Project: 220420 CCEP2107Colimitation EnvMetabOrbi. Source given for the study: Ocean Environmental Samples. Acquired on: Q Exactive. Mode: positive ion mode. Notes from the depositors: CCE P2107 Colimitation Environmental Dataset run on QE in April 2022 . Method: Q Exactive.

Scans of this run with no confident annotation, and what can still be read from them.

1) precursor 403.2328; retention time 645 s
79.0544; 9 = C6H7+ / 81.0703; 19 = C6H9+ / 93.0701; 14 = C7H9+ / 95.0856; 11 = C7H11+ / 107.0858; 14 = C8H11+ /
109.1013; 20 = C8H13+ / 119.0856; 15 = C9H11+ / 125.0962; 15 = C8H13O+ / 129.0183; 100 = C5H5O4+ / 131.0858; 11 = C10H11+ /
133.1012; 14 = C10H13+ / 139.0026; 30 / 145.1013; 10 = C11H13+ / 157.0133; 37 = C6H5O5+ / 159.1173; 16 = C12H15+ /
171.1172; 10 = C13H15+ / 185.0811; 51 = C9H13O4+ / 199.1474; 9 = C15H19+
Call: Ion formula probably C20H35O8+.

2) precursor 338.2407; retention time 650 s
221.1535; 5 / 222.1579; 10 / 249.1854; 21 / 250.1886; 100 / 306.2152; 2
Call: The ion is C20H33O4+. The selected precursor is its M+1 isotope peak.

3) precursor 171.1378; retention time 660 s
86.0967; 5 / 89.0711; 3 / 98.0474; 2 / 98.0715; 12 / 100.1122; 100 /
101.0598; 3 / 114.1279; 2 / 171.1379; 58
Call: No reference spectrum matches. No confident formula. By mass alone: 100.1122 C6H14N+, 98.0715 C4H8N3+.

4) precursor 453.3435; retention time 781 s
90.9769; 19 / 100.1121; 20 = C6H14N+ / 139.0867; 3 = C7H11N2O+ / 182.1543; 6 = C11H20NO+ / 209.1652; 23 = C12H21N2O+ /
210.1491; 22 = C12H20NO2+ / 226.1917; 7 = C12H24N3O+ / 299.2575; 4 = C18H35O3+ / 326.2807; 5 = C18H36N3O2+ / 336.2289; 9 = C18H30N3O3+ /
371.1632; 39 / 385.1793; 12 / 425.1286; 4 / 430.1393; 4 / 435.1885; 4 /
435.3342; 34 = C24H43N4O3+ (loss of H2O) / 448.1463; 4 / 453.3436; 100 = precursor
Call: The ion is C24H45N4O4+.
